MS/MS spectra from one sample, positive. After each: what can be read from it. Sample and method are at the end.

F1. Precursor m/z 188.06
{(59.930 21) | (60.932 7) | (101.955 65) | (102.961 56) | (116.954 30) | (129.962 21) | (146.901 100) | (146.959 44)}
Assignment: Likely inorganic or metal-containing ion. It comes off at 1119 s.

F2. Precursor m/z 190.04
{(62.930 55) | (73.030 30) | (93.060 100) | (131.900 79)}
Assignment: Likely inorganic or metal-containing ion. This scan alone may not settle the call. It comes off at 1119 s.

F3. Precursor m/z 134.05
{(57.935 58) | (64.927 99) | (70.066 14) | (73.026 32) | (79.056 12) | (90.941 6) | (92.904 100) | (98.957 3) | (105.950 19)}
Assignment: Likely inorganic or metal-containing ion. This scan alone may not settle the call. It comes off at 1120 s.

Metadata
Source: Mus musculus
Mass spectrometer: ABI Sciex 5600 TripleTOF
Material: serum
Treatment: none (chow diet)
Genotype: Ahr heterozygous (Ahr+/-)
Run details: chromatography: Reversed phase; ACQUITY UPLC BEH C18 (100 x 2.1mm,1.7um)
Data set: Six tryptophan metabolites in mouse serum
